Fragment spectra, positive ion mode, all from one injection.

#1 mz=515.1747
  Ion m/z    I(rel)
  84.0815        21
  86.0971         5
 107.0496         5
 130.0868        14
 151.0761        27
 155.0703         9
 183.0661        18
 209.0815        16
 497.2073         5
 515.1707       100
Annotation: Low-mass fragments fit 151.0761 C9H11O2+, 130.0868 C6H12NO2+, 107.0496 C7H7O+, 86.0971 C5H12N+, 84.0815 C5H10N+. Possible markers: 86.0971 (leucine or isoleucine immonium), 84.0815 (lysine or pipecolate immonium). RT = 5.3 min

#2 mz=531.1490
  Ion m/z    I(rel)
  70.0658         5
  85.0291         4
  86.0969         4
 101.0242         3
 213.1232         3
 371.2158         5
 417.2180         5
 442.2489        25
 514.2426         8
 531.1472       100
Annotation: Low-mass fragments fit 101.0242 C4H5O3+, 86.0969 C5H12N+, 85.0291 C4H5O2+, 70.0658 C4H8N+. Possible markers: 86.0969 (leucine or isoleucine immonium), 70.0658 (proline immonium). RT = 5.3 min

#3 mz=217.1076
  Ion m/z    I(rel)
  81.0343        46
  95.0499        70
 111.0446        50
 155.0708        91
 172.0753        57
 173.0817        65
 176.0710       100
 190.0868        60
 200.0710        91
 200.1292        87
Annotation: Low-mass fragments fit 173.0817 C8H13O4+, 155.0708 C8H11O3+, 111.0446 C6H7O2+, 95.0499 C6H7O+, 81.0343 C5H5O+. RT = 5.3 min

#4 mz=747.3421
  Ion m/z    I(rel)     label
 128.0711        92 C6H10NO2+
 138.0553       100 C7H8NO2+
 144.1023        40 C7H14NO2+
 168.0659        25 C8H10NO3+
 173.0926        58 C7H13N2O3+
 199.1082        21 C9H15N2O3+
 262.1404        27 C10H20N3O5+
 302.1353        29
 391.1834        33
 747.3427        99 precursor
Annotation: Ion C31H51N6O15+, likely [M+H]+ of C31H50N6O15; structure open. (p = 0.75). RT = 5.3 min

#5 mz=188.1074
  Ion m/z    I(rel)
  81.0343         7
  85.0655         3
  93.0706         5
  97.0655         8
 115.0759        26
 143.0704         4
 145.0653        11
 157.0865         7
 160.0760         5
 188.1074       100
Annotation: Tentative composition C12H14NO+. The call may need more than this one scan. RT = 5.3 min

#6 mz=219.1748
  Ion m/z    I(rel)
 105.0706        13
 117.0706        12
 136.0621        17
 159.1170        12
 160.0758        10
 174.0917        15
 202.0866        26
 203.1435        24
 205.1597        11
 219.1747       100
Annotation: Tentative composition C15H23O+. RT = 5.3 min

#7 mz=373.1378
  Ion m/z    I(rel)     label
  72.0816         4 C4H10N+
  84.0815         4 C5H10N+
  86.0972        12 C5H12N+
 107.0496         2  C7H7O+
 129.1029         3 C6H13N2O+
 138.0553         5 C7H8NO2+
 143.1183         2 C7H15N2O+
 203.1397         4 C9H19N2O3+
 355.1283         2 C17H20N2NaO5+ loss of H2O
 373.1408       100 precursor
Annotation: Ion C17H22N2NaO6+, likely [M+Na]+ of C17H22N2O6; structure open. Another ion of the same compound would help confirm this. (p = 0.75). RT = 5.3 min

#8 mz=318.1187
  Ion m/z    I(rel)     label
  96.0449        21 C5H6NO+
 107.0497        19  C7H7O+
 121.0652        20  C8H9O+
 126.0553        10 C6H8NO2+
 138.0556       100 C7H8NO2+
 168.0658        27 C8H10NO3+
 186.1497        10 C10H20NO2+
 252.1589        17
 300.1810        29
 301.1191        32
Annotation: Tentative composition C13H20NO8+. (p = 0.79). RT = 5.3 min

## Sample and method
Organism: Cyrtopodium glutiniferum
Instrument: Q Exactive Plus
Preparation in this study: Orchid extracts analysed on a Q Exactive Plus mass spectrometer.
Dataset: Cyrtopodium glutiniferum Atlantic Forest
